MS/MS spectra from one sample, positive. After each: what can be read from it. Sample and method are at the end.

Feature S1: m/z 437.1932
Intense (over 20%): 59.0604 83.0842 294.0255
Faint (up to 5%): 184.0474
Tentative composition C24H30NaO6+. A better scan would help confirm this. Some main peaks are unassigned, so the spectrum may be mixed. It comes off at 13.1 min.

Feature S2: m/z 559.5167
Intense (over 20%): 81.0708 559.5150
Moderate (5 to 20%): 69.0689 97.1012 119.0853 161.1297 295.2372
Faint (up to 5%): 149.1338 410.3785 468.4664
Tentative composition C34H68N2NaO2+. This ion alone may not settle the call. It comes off at 12.9 min.

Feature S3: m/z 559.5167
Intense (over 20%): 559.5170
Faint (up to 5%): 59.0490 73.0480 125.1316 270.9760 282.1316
Tentative composition C34H68N2NaO2+. This ion alone may not settle the call. It comes off at 13.0 min.

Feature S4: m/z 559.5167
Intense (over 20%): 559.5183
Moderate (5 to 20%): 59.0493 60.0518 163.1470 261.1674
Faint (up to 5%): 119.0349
The ion is C34H68N2NaO2+. This ion alone may not settle the call. It comes off at 12.9 min.

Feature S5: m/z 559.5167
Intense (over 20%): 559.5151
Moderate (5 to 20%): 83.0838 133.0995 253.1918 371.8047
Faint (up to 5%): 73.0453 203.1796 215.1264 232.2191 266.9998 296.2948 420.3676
The ion is C34H68N2NaO2+. Likely class: Fatty Acyls. This ion alone may not settle the call. It comes off at 12.9 min.

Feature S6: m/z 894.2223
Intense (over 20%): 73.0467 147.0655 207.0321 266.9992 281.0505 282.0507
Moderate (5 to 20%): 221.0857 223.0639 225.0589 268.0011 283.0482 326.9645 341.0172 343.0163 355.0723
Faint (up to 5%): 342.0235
Likely siloxane background ion. It comes off at 13.1 min.

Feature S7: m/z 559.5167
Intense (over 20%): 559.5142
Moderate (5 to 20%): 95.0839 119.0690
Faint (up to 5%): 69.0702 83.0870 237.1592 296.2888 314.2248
Tentative composition C34H68N2NaO2+. This ion alone may not settle the call. It comes off at 13.0 min.

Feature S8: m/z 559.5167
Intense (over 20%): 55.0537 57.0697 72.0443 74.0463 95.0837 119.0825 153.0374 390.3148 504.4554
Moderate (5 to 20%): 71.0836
Tentatively N-[2-(hexadecanoylamino)ethyl]hexadecanamide, CCCCCCCCCCCCCCCC(=O)NCCNC(=O)CCCCCCCCCCCCCCC or a related isomer (C34H68N2O2, [M+Na]+). This ion alone may not settle the call. It comes off at 13.0 min.

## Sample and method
Mass spectrometer: 6545 Q-TOF LC/MS
Study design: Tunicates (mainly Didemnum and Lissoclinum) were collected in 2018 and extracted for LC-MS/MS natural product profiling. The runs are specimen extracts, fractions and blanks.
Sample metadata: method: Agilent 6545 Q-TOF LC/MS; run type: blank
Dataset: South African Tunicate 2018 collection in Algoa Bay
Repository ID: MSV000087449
